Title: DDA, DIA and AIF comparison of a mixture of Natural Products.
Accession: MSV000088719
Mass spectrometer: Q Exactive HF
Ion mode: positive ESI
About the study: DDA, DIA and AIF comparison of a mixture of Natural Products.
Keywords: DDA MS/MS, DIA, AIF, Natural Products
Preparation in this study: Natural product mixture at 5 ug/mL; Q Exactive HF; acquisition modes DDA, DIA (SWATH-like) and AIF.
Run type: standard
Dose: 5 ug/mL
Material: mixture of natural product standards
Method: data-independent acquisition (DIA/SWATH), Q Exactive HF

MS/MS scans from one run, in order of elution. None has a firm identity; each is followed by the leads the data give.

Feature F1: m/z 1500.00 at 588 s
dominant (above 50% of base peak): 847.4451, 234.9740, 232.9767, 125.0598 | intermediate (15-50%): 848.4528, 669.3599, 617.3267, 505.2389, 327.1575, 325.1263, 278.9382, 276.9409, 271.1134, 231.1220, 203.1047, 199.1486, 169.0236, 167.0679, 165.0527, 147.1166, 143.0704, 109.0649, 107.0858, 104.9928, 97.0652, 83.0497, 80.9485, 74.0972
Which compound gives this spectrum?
Small ions: 147.1166 C11H15+, 143.0704 C7H11O3+, 125.0598 C7H9O2+, 109.0649 C7H9O+, 107.0858 C8H11+, 97.0652 C6H9O+, 83.0497 C5H7O+.

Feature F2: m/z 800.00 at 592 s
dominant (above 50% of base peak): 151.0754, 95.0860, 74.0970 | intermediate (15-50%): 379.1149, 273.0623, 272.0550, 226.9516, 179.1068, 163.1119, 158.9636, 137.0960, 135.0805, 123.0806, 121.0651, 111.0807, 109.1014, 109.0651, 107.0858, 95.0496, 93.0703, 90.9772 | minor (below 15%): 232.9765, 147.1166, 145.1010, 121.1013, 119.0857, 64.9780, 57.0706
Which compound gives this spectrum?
Small ions: 163.1119 C11H15O+, 147.1166 C11H15+, 145.1010 C11H13+, 137.0960 C9H13O+, 135.0805 C9H11O+, 123.0806 C8H11O+, 121.1013 C9H13+, 121.0651 C8H9O+, 119.0857 C9H11+, 111.0807 C7H11O+, 109.1014 C8H13+, 109.0651 C7H9O+, 107.0858 C8H11+, 95.0860 C7H11+, 95.0496 C6H7O+, 93.0703 C7H9+, 74.0970 C4H12N+.

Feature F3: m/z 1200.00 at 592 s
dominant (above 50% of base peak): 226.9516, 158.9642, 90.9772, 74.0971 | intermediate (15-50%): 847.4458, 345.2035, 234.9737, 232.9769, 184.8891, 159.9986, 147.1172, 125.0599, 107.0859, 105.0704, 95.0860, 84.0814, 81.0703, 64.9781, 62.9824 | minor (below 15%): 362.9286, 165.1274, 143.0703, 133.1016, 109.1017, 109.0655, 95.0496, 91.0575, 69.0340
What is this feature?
Small ions: 165.1274 C11H17O+, 147.1172 C11H15+, 143.0703 C7H11O3+, 133.1016 C10H13+, 125.0599 C7H9O2+, 109.1017 C8H13+, 109.0655 C7H9O+, 107.0859 C8H11+, 105.0704 C8H9+, 95.0860 C7H11+, 95.0496 C6H7O+, 84.0814 C5H10N+, 81.0703 C6H9+, 74.0971 C4H12N+, 69.0340 C4H5O+. Commonly read as 84.0814 (lysine or pipecolate immonium), though other structures fit.

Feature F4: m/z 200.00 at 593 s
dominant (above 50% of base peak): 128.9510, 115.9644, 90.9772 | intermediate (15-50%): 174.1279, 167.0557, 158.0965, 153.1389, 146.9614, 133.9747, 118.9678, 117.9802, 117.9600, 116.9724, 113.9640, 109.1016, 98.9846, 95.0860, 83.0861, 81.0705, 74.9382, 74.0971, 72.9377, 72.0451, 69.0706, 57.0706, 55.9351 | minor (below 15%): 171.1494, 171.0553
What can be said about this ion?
Unassigned.

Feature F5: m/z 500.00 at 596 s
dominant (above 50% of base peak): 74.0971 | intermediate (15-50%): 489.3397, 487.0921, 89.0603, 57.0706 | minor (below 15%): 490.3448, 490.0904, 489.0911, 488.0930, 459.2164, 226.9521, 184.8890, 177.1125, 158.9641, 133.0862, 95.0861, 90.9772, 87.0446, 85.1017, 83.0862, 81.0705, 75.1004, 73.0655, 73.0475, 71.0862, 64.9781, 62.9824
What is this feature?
Small ions: 133.0862 C6H13O3+, 89.0603 C4H9O2+, 85.1017 C6H13+, 74.0971 C4H12N+, 71.0862 C5H11+. Commonly read as 89.0603 (polyethylene glycol unit), though other structures fit.

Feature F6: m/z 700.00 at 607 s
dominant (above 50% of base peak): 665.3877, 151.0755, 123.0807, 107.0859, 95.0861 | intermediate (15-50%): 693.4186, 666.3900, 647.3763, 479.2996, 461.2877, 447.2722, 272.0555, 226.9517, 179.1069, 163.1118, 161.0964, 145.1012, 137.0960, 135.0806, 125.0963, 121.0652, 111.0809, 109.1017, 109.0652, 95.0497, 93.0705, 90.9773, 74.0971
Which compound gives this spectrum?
Small ions: 163.1118 C11H15O+, 145.1012 C11H13+, 137.0960 C9H13O+, 135.0806 C9H11O+, 125.0963 C8H13O+, 123.0807 C8H11O+, 121.0652 C8H9O+, 111.0809 C7H11O+, 109.1017 C8H13+, 109.0652 C7H9O+, 107.0859 C8H11+, 95.0861 C7H11+, 95.0497 C6H7O+, 93.0705 C7H9+, 74.0971 C4H12N+.

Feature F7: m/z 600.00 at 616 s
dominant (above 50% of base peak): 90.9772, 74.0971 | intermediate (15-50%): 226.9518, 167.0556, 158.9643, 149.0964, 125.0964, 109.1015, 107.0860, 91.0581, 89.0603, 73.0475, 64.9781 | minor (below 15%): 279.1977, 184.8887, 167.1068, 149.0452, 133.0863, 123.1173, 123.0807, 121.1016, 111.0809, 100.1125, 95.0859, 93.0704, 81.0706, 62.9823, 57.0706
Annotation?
Small ions: 149.0964 C10H13O+, 149.0452 C5H9O5+, 133.0863 C6H13O3+, 125.0964 C8H13O+, 123.1173 C9H15+, 123.0807 C8H11O+, 121.1016 C9H13+, 111.0809 C7H11O+, 109.1015 C8H13+, 107.0860 C8H11+, 100.1125 C6H14N+, 95.0859 C7H11+, 93.0704 C7H9+, 89.0603 C4H9O2+, 74.0971 C4H12N+. Commonly read as 89.0603 (polyethylene glycol unit), though other structures fit.

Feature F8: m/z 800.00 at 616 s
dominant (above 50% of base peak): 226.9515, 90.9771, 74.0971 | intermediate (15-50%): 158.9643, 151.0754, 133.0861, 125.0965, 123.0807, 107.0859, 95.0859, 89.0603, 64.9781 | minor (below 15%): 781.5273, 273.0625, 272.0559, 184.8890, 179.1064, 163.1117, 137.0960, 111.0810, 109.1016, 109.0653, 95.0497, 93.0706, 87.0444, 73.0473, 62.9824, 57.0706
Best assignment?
Small ions: 163.1117 C11H15O+, 137.0960 C9H13O+, 133.0861 C6H13O3+, 125.0965 C8H13O+, 123.0807 C8H11O+, 111.0810 C7H11O+, 109.1016 C8H13+, 109.0653 C7H9O+, 107.0859 C8H11+, 95.0859 C7H11+, 95.0497 C6H7O+, 93.0706 C7H9+, 89.0603 C4H9O2+, 87.0444 C4H7O2+, 74.0971 C4H12N+. Commonly read as 133.0861 (polyethylene glycol unit), 89.0603 (polyethylene glycol unit), though other structures fit.

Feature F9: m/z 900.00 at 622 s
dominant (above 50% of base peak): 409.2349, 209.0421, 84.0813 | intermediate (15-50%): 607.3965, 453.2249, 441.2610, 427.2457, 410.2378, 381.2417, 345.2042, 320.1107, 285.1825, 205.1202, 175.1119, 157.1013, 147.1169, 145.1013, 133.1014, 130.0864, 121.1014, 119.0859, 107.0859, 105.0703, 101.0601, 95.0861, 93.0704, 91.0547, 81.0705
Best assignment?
Small ions: 157.1013 C12H13+, 147.1169 C11H15+, 145.1013 C11H13+, 133.1014 C10H13+, 130.0864 C6H12NO2+, 121.1014 C9H13+, 119.0859 C9H11+, 107.0859 C8H11+, 105.0703 C8H9+, 101.0601 C5H9O2+, 95.0861 C7H11+, 93.0704 C7H9+, 91.0547 C7H7+, 84.0813 C5H10N+, 81.0705 C6H9+. Commonly read as 91.0547 (benzyl or tropylium), 84.0813 (lysine or pipecolate immonium), though other structures fit.

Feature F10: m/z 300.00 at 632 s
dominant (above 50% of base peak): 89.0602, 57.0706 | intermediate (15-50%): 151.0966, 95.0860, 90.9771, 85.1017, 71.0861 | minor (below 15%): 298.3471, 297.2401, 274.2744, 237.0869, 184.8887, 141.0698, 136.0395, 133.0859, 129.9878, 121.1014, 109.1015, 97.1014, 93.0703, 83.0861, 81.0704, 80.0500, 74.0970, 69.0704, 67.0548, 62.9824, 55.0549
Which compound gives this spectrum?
Small ions: 97.1014 C7H13+, 95.0860 C7H11+, 93.0703 C7H9+, 89.0602 C4H9O2+, 85.1017 C6H13+, 83.0861 C6H11+, 81.0704 C6H9+, 80.0500 C5H6N+, 74.0970 C4H12N+, 71.0861 C5H11+, 69.0704 C5H9+, 67.0548 C5H7+. Commonly read as 89.0602 (polyethylene glycol unit), though other structures fit.

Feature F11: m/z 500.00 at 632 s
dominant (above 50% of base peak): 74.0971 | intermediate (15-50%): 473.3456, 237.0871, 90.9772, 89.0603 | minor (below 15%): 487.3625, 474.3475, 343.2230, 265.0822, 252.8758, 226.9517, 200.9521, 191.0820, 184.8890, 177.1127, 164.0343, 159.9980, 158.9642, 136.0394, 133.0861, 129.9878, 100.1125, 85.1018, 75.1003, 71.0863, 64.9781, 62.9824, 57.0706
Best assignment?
Small ions: 133.0861 C6H13O3+, 89.0603 C4H9O2+, 74.0971 C4H12N+. Commonly read as 89.0603 (polyethylene glycol unit), though other structures fit.

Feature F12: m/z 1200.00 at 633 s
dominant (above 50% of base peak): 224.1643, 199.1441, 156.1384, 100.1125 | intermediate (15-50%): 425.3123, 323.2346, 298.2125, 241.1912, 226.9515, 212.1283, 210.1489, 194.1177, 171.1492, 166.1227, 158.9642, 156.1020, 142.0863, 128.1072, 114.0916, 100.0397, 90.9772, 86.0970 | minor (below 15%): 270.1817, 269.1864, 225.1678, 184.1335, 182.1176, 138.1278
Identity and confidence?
Small ions: 171.1492 C9H19N2O+, 166.1227 C10H16NO+, 156.1384 C9H18NO+, 156.1020 C8H14NO2+, 142.0863 C7H12NO2+, 138.1278 C9H16N+, 128.1072 C7H14NO+, 114.0916 C6H12NO+, 100.1125 C6H14N+, 100.0397 C4H6NO2+, 86.0970 C5H12N+. Commonly read as 86.0970 (leucine or isoleucine immonium), though other structures fit.

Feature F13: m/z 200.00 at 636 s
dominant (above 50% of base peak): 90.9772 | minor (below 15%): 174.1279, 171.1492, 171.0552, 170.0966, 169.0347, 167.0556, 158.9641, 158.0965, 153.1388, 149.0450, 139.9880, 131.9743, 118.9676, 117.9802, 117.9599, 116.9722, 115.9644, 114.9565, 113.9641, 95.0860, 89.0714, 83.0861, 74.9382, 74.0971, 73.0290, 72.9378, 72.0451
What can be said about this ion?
No annotation.

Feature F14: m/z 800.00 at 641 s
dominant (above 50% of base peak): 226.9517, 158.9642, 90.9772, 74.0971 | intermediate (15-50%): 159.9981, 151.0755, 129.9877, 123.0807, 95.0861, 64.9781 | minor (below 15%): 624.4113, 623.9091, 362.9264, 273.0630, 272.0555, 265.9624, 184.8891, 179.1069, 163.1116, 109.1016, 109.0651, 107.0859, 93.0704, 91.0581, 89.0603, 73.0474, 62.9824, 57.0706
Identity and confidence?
Small ions: 163.1116 C11H15O+, 123.0807 C8H11O+, 109.1016 C8H13+, 109.0651 C7H9O+, 107.0859 C8H11+, 95.0861 C7H11+, 93.0704 C7H9+, 89.0603 C4H9O2+, 74.0971 C4H12N+.

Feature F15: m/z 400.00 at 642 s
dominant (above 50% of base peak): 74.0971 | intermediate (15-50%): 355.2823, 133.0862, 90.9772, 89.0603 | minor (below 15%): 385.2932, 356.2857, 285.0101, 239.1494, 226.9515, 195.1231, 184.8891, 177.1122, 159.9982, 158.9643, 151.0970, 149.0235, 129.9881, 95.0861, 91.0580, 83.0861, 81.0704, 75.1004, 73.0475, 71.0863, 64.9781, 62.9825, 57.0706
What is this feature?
Reads as siloxane background ion. This scan alone may not settle the call.

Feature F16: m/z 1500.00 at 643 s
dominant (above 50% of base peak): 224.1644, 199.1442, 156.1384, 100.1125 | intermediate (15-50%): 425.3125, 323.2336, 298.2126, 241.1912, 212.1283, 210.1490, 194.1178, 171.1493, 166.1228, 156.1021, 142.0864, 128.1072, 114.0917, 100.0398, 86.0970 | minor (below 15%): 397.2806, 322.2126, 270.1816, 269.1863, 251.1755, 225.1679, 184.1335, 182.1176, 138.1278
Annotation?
Small ions: 171.1493 C9H19N2O+, 166.1228 C10H16NO+, 156.1384 C9H18NO+, 156.1021 C8H14NO2+, 142.0864 C7H12NO2+, 138.1278 C9H16N+, 128.1072 C7H14NO+, 114.0917 C6H12NO+, 100.1125 C6H14N+, 100.0398 C4H6NO2+, 86.0970 C5H12N+. Commonly read as 86.0970 (leucine or isoleucine immonium), though other structures fit.

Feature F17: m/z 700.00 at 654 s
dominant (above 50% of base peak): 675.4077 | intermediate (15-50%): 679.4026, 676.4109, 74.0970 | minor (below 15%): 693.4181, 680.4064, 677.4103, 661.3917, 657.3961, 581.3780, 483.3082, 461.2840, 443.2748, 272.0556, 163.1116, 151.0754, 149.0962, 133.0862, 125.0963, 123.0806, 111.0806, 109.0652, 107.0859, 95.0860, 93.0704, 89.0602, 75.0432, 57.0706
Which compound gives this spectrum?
Small ions: 163.1116 C11H15O+, 149.0962 C10H13O+, 133.0862 C6H13O3+, 125.0963 C8H13O+, 123.0806 C8H11O+, 109.0652 C7H9O+, 107.0859 C8H11+, 95.0860 C7H11+, 89.0602 C4H9O2+, 74.0970 C4H12N+.

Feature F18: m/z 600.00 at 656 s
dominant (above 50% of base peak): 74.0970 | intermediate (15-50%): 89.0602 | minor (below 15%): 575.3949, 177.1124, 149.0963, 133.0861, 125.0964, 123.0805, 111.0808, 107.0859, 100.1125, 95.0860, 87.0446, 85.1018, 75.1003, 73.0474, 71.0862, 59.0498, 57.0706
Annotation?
Reads as siloxane background ion. This scan alone may not settle the call.

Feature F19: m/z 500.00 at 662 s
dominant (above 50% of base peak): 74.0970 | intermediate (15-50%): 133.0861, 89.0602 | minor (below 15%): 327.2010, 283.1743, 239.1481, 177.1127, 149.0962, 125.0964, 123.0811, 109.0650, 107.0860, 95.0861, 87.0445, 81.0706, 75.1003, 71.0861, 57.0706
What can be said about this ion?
Small ions: 133.0861 C6H13O3+, 89.0602 C4H9O2+, 74.0970 C4H12N+. Commonly read as 133.0861 (polyethylene glycol unit), 89.0602 (polyethylene glycol unit), though other structures fit.
